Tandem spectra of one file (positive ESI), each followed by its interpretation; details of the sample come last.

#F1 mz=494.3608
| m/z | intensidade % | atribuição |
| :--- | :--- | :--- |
| 57.069 | 14 | C4H9+ |
| 71.085 | 12 | C5H11+ |
| 95.084 | 12 |  |
| 98.983 | 11 |  |
| 155.010 | 41 |  |
| 188.071 | 11 | C11H10NO2+ |
| 322.347 | 100 | C22H44N+ |
| 323.350 | 25 |  |
| 340.358 | 48 | C22H46NO+ |
| 341.306 | 57 | C21H41O3+ |
| 341.361 | 11 |  |
| 365.194 | 27 |  |
| 476.350 | 19 | C30H47NNaO2+ |
| 494.363 | 29 | C30H49NNaO3+ precursor |
Call: Ion formula probably C30H49NNaO3+. This ion alone may not settle the call. Observed at 5.0 min.

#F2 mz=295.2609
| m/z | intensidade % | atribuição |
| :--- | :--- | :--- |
| 55.055 | 43 | C4H7+ |
| 57.070 | 49 | C4H9+ |
| 67.055 | 48 | C5H7+ |
| 69.070 | 99 | C5H9+ |
| 81.070 | 100 | C6H9+ |
| 83.086 | 99 | C6H11+ |
| 95.086 | 85 | C7H11+ |
| 97.101 | 92 | C7H13+ |
| 109.101 | 70 | C8H13+ |
| 121.101 | 47 | C9H13+ |
| 133.101 | 49 | C10H13+ |
| 135.117 | 41 | C10H15+ |
| 245.226 | 88 | C18H29+ |
| 263.237 | 70 | C18H31O+ |
Call: A weak lead: FA 18:1;O methyl ester, C19H36O3, [M+H-H2O]+. Observed at 4.9 min.

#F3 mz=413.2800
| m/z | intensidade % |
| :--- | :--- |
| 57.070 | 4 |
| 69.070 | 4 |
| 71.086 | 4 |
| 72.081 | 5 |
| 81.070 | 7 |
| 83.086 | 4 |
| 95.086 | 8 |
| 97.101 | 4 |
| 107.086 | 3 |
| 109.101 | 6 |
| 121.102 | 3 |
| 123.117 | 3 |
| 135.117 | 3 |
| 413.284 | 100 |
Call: Low-mass fragments fit 135.117 C10H15+, 123.117 C9H15+, 121.102 C9H13+, 109.101 C8H13+, 107.086 C8H11+, 97.101 C7H13+, 95.086 C7H11+, 83.086 C6H11+, 81.070 C6H9+, 72.081 C4H10N+, 71.086 C5H11+, 69.070 C5H9+, 57.070 C4H9+. Candidate ion formulas, none certain: C25H37N2O3+, score 0.47. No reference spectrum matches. Observed at 4.8 min.

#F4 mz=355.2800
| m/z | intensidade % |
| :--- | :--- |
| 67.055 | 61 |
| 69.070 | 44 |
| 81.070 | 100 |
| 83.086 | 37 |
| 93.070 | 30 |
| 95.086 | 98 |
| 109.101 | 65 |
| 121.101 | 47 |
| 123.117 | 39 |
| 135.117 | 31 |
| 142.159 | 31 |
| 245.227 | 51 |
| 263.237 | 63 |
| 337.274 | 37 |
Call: Low-mass fragments fit 142.159 C9H20N+, 135.117 C10H15+, 123.117 C9H15+, 121.101 C9H13+, 109.101 C8H13+, 95.086 C7H11+, 93.070 C7H9+, 83.086 C6H11+, 81.070 C6H9+, 69.070 C5H9+, 67.055 C5H7+. No confident formula. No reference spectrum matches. Observed at 4.0 min.

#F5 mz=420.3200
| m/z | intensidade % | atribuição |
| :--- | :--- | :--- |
| 57.070 | 4 | C4H9+ |
| 71.086 | 3 |  |
| 81.070 | 3 |  |
| 95.061 | 3 |  |
| 95.086 | 4 | C7H11+ |
| 110.071 | 100 | C5H8N3+ |
| 111.074 | 4 |  |
| 121.101 | 3 |  |
| 149.060 | 4 |  |
| 156.077 | 74 | C6H10N3O2+ |
| 157.081 | 4 |  |
| 180.990 | 5 |  |
| 201.149 | 5 | C11H21O3+ |
| 420.322 | 29 | C24H42N3O3+ precursor |
Call: A weak lead: FA 18:1 amide of histidine, C24H41N3O3, [M+H]+. Observed at 4.0 min.

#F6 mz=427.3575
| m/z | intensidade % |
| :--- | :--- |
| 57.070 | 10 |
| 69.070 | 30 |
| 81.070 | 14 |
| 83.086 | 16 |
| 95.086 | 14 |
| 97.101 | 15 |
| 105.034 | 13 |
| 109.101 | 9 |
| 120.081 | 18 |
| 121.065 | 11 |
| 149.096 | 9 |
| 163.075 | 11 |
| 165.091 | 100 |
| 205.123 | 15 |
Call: Candidate ion formulas, none certain: C29H47O2+, score 0.58. Assuming C29H47O2+: main product ions: 205.123 C13H17O2+, 165.091 C10H13O2+, 163.075 C10H11O2+, 149.096 C10H13O+, 121.065 C8H9O+, 109.101 C8H13+, 105.034 C7H5O+, 97.101 C7H13+, 95.086 C7H11+, 83.086 C6H11+, 81.070 C6H9+, 69.070 C5H9+, 57.070 C4H9+. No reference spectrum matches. Observed at 4.3 min.

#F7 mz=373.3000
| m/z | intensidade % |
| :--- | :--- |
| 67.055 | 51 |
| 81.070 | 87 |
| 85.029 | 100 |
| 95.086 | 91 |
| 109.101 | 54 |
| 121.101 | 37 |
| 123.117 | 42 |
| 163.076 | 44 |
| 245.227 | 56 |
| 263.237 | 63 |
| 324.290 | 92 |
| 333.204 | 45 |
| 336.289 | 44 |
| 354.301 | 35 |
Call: Low-mass fragments fit 123.117 C9H15+, 121.101 C9H13+, 109.101 C8H13+, 95.086 C7H11+, 85.029 C4H5O2+, 81.070 C6H9+, 67.055 C5H7+. No confident formula. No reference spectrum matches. Observed at 4.0 min.

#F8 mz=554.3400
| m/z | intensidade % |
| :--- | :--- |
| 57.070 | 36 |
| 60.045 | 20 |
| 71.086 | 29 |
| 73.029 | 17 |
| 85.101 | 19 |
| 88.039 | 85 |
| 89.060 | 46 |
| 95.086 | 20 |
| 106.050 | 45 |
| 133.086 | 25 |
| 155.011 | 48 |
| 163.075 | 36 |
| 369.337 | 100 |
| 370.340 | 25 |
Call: Low-mass fragments fit 106.050 C3H8NO3+, 95.086 C7H11+, 89.060 C4H9O2+, 88.039 C3H6NO2+, 85.101 C6H13+, 73.029 C3H5O2+, 71.086 C5H11+, 60.045 C2H6NO+, 57.070 C4H9+. Often a marker: 89.060 (polyethylene glycol unit); isomers are possible. No confident formula. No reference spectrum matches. Observed at 5.1 min.

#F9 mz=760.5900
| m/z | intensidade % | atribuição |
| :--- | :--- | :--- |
| 57.070 | 7 | C4H9+ |
| 60.081 | 2 |  |
| 71.086 | 8 | C5H11+ |
| 85.101 | 5 | C6H13+ |
| 86.097 | 10 | C5H12N+ |
| 87.044 | 4 |  |
| 89.060 | 19 |  |
| 103.039 | 5 | C4H7O3+ |
| 125.000 | 4 | C2H6O4P+ |
| 133.086 | 11 |  |
| 177.112 | 3 |  |
| 184.073 | 100 | C5H15NO4P+ |
| 185.077 | 4 |  |
Call: Probably PC 34:1, C42H82NO8P, as [M+H]+. Observed at 4.7 min.

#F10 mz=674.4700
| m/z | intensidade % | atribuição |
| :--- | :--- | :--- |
| 57.070 | 26 | C4H9+ |
| 59.050 | 10 | C3H7O+ |
| 71.086 | 31 | C5H11+ |
| 73.065 | 12 | C4H9O+ |
| 85.101 | 30 | C6H13+ |
| 87.044 | 27 | C4H7O2+ |
| 89.060 | 83 | C4H9O2+ |
| 103.039 | 100 | C4H7O3+ |
| 103.075 | 7 | C5H11O2+ |
| 117.091 | 11 | C6H13O2+ |
| 131.070 | 7 | C6H11O3+ |
| 133.086 | 36 | C6H13O3+ |
| 147.066 | 10 | C6H11O4+ |
| 177.113 | 12 | C8H17O4+ |
Call: [M+NH4]+ of C32H64O13; a weak lead is CCCCCCCCCCOCCOCCOCCOCCOCCOCCOCCOCCOCCOCCOCC(=O)O or something close to it. Observed at 4.2 min.
Ranked candidates for C32H64O13 [M+NH4]+: CCCCCCCCCCOCCOCCOCCOCCOCCOCCOCCOCCOCCOCCOCC(=O)O 0.64; not listed 0.36

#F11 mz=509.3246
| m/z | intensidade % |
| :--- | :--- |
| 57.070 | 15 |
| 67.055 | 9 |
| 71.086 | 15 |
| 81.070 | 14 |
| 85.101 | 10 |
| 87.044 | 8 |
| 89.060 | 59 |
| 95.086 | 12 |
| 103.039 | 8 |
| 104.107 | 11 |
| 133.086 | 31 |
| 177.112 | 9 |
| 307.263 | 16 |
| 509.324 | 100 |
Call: Low-mass fragments fit 104.107 C5H14NO+, 103.039 C4H7O3+, 95.086 C7H11+, 89.060 C4H9O2+, 87.044 C4H7O2+, 85.101 C6H13+, 81.070 C6H9+, 71.086 C5H11+, 67.055 C5H7+, 57.070 C4H9+. Often a marker: 104.107 (choline), 89.060 (polyethylene glycol unit); isomers are possible. Candidate ion formulas, none certain: C27H45N2O7+, score 0.23. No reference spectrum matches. Observed at 4.9 min.

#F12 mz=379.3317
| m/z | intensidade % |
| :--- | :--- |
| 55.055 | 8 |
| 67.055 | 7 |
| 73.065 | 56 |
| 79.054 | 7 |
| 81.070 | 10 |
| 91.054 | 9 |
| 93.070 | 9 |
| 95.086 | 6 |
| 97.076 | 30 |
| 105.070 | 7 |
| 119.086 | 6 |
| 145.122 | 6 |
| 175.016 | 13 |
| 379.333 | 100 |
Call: Candidate ion formulas, none certain: C23H43N2O2+, score 0.52. If right, neutral C23H42N2O2, [M+H]+. Assuming C23H43N2O2+: fragment formulas: 145.122 C8H17O2+, 119.086 C9H11+, 105.070 C8H9+, 97.076 C5H9N2+, 95.086 C7H11+, 93.070 C7H9+, 91.054 C7H7+, 81.070 C6H9+, 79.054 C6H7+, 73.065 C4H9O+, 67.055 C5H7+, 55.055 C4H7+. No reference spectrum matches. Observed at 4.1 min.

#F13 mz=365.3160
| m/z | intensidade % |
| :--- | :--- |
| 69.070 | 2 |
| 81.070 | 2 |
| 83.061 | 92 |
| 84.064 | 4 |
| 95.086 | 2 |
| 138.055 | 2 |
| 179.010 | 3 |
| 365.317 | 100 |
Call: Low-mass fragments fit 83.061 C4H7N2+. Candidate ion formulas, none certain: C22H41N2O2+, score 0.42. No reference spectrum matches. Observed at 4.0 min.

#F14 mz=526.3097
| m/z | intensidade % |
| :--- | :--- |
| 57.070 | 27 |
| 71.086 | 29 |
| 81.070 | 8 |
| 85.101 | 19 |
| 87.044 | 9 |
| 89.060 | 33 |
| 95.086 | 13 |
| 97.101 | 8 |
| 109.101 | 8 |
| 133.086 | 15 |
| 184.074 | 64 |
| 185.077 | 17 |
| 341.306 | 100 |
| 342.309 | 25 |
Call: Low-mass fragments fit 109.101 C8H13+, 97.101 C7H13+, 95.086 C7H11+, 89.060 C4H9O2+, 87.044 C4H7O2+, 85.101 C6H13+, 81.070 C6H9+, 71.086 C5H11+, 57.070 C4H9+. Often a marker: 89.060 (polyethylene glycol unit); isomers are possible. No confident formula. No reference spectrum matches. Observed at 4.4 min.

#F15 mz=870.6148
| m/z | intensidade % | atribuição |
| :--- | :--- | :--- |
| 67.055 | 16 | C5H7+ |
| 69.070 | 7 | C5H9+ |
| 81.070 | 24 | C6H9+ |
| 83.086 | 6 | C6H11+ |
| 87.044 | 9 | C4H7O2+ |
| 89.060 | 58 | C4H9O2+ |
| 93.070 | 6 | C7H9+ |
| 95.086 | 24 | C7H11+ |
| 109.101 | 10 | C8H13+ |
| 123.117 | 4 | C9H15+ |
| 133.086 | 34 | C6H13O3+ |
| 177.112 | 9 | C8H17O4+ |
| 307.263 | 100 | C20H35O2+ |
| 308.266 | 19 |  |
Call: Ion formula probably C44H88NO15+. Observed at 5.0 min.
Ranked candidates for C44H84O15 [M+NH4]+: CCCCCC=CCC=CCCCCCCCC(=O)OCCOCCOCCOCCOCCOCCOCCOCCOCCOCCOCCOCCOCCO (in silico) 0.14; not listed 0.86

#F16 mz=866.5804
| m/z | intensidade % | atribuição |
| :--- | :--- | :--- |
| 67.055 | 15 | C5H7+ |
| 69.034 | 8 | C4H5O+ |
| 69.070 | 10 | C5H9+ |
| 81.070 | 22 | C6H9+ |
| 87.044 | 20 | C4H7O2+ |
| 89.060 | 49 | C4H9O2+ |
| 95.086 | 23 | C7H11+ |
| 99.044 | 13 | C5H7O2+ |
| 109.101 | 14 | C8H13+ |
| 111.044 | 9 | C6H7O2+ |
| 133.086 | 27 | C6H13O3+ |
| 155.071 | 8 | C8H11O3+ |
| 307.263 | 100 | C20H35O2+ |
| 308.265 | 16 |  |
Call: Ion formula probably C44H84NO15+. Observed at 4.9 min.

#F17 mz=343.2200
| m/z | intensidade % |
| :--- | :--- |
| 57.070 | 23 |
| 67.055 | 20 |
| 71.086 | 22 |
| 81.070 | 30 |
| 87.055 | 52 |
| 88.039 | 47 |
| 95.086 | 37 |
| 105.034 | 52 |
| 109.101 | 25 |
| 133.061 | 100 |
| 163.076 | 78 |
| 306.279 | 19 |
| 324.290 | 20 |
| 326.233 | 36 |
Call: Low-mass fragments fit 109.101 C8H13+, 95.086 C7H11+, 88.039 C3H6NO2+, 87.055 C3H7N2O+, 81.070 C6H9+, 71.086 C5H11+, 67.055 C5H7+, 57.070 C4H9+. No confident formula. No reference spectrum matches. Observed at 4.0 min.

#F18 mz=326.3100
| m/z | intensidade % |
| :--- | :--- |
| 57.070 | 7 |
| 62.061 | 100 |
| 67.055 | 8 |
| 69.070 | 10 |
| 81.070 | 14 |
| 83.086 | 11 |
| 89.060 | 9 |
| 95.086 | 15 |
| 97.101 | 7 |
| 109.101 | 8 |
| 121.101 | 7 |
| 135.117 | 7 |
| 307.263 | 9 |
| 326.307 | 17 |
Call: Low-mass fragments fit 121.101 C9H13+, 109.101 C8H13+, 97.101 C7H13+, 95.086 C7H11+, 89.060 C4H9O2+, 83.086 C6H11+, 81.070 C6H9+, 69.070 C5H9+, 67.055 C5H7+, 62.061 C2H8NO+, 57.070 C4H9+. No confident formula. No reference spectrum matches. Observed at 4.9 min.

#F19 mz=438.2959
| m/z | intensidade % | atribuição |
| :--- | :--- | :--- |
| 57.071 | 12 | C4H9+ |
| 81.070 | 12 | C6H9+ |
| 84.081 | 12 | C5H10N+ |
| 149.060 | 14 | C9H9O2+ |
| 152.995 | 12 | C3H6O5P+ |
| 159.077 | 13 |  |
| 180.990 | 33 | C4H6O6P+ |
| 227.201 | 24 | C14H27O2+ |
| 266.284 | 100 | C18H36N+ |
| 267.288 | 21 |  |
| 284.295 | 44 | C18H38NO+ |
| 285.298 | 12 |  |
| 420.287 | 24 | C21H43NO5P+ |
| 438.298 | 29 | C21H45NO6P+ precursor |
Call: Ion formula probably C21H45NO6P+. Observed at 4.2 min.

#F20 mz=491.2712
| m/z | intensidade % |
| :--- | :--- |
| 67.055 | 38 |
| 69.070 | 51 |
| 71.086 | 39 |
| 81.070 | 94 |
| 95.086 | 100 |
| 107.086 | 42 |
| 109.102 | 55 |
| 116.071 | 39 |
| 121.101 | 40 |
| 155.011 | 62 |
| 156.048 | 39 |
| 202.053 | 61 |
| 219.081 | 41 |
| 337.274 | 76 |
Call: Low-mass fragments fit 121.101 C9H13+, 116.071 C5H10NO2+, 109.102 C8H13+, 107.086 C8H11+, 95.086 C7H11+, 81.070 C6H9+, 71.086 C5H11+, 69.070 C5H9+, 67.055 C5H7+. No confident formula. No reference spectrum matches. Observed at 4.2 min.

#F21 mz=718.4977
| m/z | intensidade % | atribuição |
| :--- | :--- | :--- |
| 57.070 | 23 | C4H9+ |
| 59.050 | 7 | C3H7O+ |
| 71.086 | 30 | C5H11+ |
| 73.065 | 11 | C4H9O+ |
| 85.101 | 26 | C6H13+ |
| 87.044 | 20 | C4H7O2+ |
| 89.060 | 73 | C4H9O2+ |
| 103.039 | 100 | C4H7O3+ |
| 103.075 | 7 | C5H11O2+ |
| 117.091 | 11 | C6H13O2+ |
| 131.071 | 7 | C6H11O3+ |
| 133.086 | 28 | C6H13O3+ |
| 147.065 | 11 | C6H11O4+ |
| 177.113 | 9 | C8H17O4+ |
Call: [M+NH4]+ of C34H68O14; probably CCCCCCCCCCOCCOCCOCCOCCOCCOCCOCCOCCOCCOCCOCCOCC(=O)O or a near isomer. Likely class: Carboxylic acids and derivatives. Observed at 4.1 min.
Ranked candidates for C34H68O14 [M+NH4]+: CCCCCCCCCCOCCOCCOCCOCCOCCOCCOCCOCCOCCOCCOCCOCC(=O)O 0.71; not listed 0.29

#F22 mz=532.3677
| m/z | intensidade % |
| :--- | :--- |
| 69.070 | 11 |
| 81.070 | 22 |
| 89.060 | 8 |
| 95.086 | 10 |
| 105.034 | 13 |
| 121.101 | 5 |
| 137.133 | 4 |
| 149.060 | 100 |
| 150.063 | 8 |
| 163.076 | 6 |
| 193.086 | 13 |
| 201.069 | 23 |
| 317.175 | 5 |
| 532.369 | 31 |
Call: Low-mass fragments fit 121.101 C9H13+, 95.086 C7H11+, 89.060 C4H9O2+, 81.070 C6H9+, 69.070 C5H9+. No confident formula. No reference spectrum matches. Observed at 4.0 min.

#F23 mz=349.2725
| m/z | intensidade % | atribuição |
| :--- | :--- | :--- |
| 57.070 | 8 | C4H9+ |
| 71.086 | 11 | C5H11+ |
| 81.070 | 5 | C6H9+ |
| 85.101 | 6 | C6H13+ |
| 87.044 | 6 | C4H7O2+ |
| 89.060 | 13 |  |
| 95.086 | 5 | C7H11+ |
| 123.080 | 22 | C8H11O+ |
| 131.070 | 5 | C6H11O3+ |
| 151.097 | 11 |  |
| 179.143 | 39 | C12H19O+ |
| 293.211 | 15 | C18H29O3+ |
| 331.263 | 5 | C22H35O2+ |
| 349.275 | 100 | C22H37O3+ precursor |
Call: Ion C22H37O3+, likely [M+H]+ of C22H36O3; structure open. A better scan would help confirm this. Observed at 5.1 min.
Ranked candidates for C22H36O3 [M+H]+: 12,15-Epoxy-13,14-dimethyleicosa-10,12,14-trienoic acid, CCCCCc1oc(C=CCCCCCCCCC(=O)O)c(C)c1C 0.26; not listed 0.74

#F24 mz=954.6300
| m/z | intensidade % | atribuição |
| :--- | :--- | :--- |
| 67.055 | 14 | C5H7+ |
| 69.070 | 10 | C5H9+ |
| 81.070 | 23 | C6H9+ |
| 83.086 | 8 | C6H11+ |
| 87.044 | 22 | C4H7O2+ |
| 89.060 | 55 | C4H9O2+ |
| 95.086 | 25 | C7H11+ |
| 99.044 | 13 | C5H7O2+ |
| 109.101 | 13 | C8H13+ |
| 111.044 | 8 | C6H7O2+ |
| 133.086 | 29 | C6H13O3+ |
| 155.070 | 7 | C8H11O3+ |
| 307.263 | 100 | C20H35O2+ |
| 308.266 | 18 |  |
Call: Ion formula probably C48H92NO17+. Observed at 4.9 min.

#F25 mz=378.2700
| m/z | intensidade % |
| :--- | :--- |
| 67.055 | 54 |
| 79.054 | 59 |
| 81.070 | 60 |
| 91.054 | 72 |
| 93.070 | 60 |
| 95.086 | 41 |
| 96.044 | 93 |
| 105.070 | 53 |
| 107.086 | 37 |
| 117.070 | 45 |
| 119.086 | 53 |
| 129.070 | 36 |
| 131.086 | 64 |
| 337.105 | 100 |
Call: Low-mass fragments fit 131.086 C10H11+, 129.070 C10H9+, 119.086 C9H11+, 117.070 C9H9+, 107.086 C8H11+, 105.070 C8H9+, 95.086 C7H11+, 93.070 C7H9+, 91.054 C7H7+, 81.070 C6H9+, 79.054 C6H7+, 67.055 C5H7+. Often a marker: 91.054 (benzyl or tropylium); isomers are possible. No confident formula. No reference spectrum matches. Observed at 4.0 min.

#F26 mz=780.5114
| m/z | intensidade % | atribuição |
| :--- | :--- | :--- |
| 57.071 | 12 | C4H9+ |
| 71.086 | 21 | C5H11+ |
| 85.101 | 15 | C6H13+ |
| 87.044 | 39 | C4H7O2+ |
| 89.060 | 36 | C4H9O2+ |
| 103.039 | 100 | C4H7O3+ |
| 121.065 | 9 | C8H9O+ |
| 131.071 | 10 | C6H11O3+ |
| 133.086 | 22 | C6H13O3+ |
| 147.066 | 9 | C6H11O4+ |
| 147.081 | 7 | C10H11O+ |
| 175.097 | 6 | C8H15O4+ |
| 247.206 | 11 | C17H27O+ |
| 291.232 | 16 | C19H31O2+ |
Call: [M+NH4]+ of C39H70O14; a weak lead is CCCCCCCCCc1ccc(OCCOCCOCCOCCOCCOCCOCCOCCOCCOCCOCCOCC(=O)O)cc1 or something close to it. Likely class: Phenol ethers. Observed at 4.5 min.
Ranked candidates for C39H70O14 [M+NH4]+: CCCCCCCCCc1ccc(OCCOCCOCCOCCOCCOCCOCCOCCOCCOCCOCCOCC(=O)O)cc1 0.43; CCC(C)CCC(CC)c1ccc(OCCOCCOCCOCCOCCOCCOCCOCCOCCOCCOCCOCC(=O)O)cc1 0.06; not listed 0.51

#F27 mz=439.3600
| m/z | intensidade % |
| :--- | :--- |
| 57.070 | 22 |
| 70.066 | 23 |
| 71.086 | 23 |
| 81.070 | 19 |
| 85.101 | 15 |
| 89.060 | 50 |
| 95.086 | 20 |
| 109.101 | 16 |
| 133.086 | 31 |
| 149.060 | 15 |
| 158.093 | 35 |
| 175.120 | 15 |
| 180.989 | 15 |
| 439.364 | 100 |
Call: Low-mass fragments fit 109.101 C8H13+, 95.086 C7H11+, 89.060 C4H9O2+, 85.101 C6H13+, 81.070 C6H9+, 71.086 C5H11+, 70.066 C4H8N+, 57.070 C4H9+. Often a marker: 89.060 (polyethylene glycol unit), 70.066 (proline immonium); isomers are possible. No confident formula. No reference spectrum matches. Observed at 4.1 min.

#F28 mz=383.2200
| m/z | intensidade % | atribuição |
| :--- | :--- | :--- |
| 57.070 | 4 | C4H9+ |
| 69.070 | 4 | C5H9+ |
| 81.070 | 6 | C6H9+ |
| 85.029 | 15 | C4H5O2+ |
| 95.086 | 8 | C7H11+ |
| 101.023 | 21 | C4H5O3+ |
| 105.034 | 5 | C7H5O+ |
| 109.101 | 5 | C8H13+ |
| 121.102 | 5 | C9H13+ |
| 145.050 | 6 | C6H9O4+ |
| 149.060 | 60 | C9H9O2+ |
| 163.075 | 6 | C10H11O2+ |
| 201.112 | 9 | C10H17O4+ |
| 383.220 | 100 | C22H32NaO4+ precursor |
Call: Ion C22H32NaO4+, likely [M+Na]+ of C22H32O4; structure open. Observed at 4.0 min.

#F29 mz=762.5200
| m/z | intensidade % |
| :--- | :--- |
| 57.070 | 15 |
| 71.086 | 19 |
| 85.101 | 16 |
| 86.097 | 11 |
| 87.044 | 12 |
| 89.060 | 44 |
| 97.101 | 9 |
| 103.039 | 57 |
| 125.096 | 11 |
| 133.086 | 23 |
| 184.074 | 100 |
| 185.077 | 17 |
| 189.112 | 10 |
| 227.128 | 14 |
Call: Low-mass fragments fit 103.039 C4H7O3+, 97.101 C7H13+, 89.060 C4H9O2+, 87.044 C4H7O2+, 86.097 C5H12N+, 85.101 C6H13+, 71.086 C5H11+, 57.070 C4H9+. Often a marker: 89.060 (polyethylene glycol unit); isomers are possible. No confident formula. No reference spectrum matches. Observed at 4.2 min.

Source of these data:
Organism or sample type: Homo sapiens
Instrument: Q Exactive
Time: day 7
Method: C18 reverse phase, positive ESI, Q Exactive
Material: feces
Extract: ethanol-water (9:1)
Tags: SEED, untargeted metabolomics, fecal
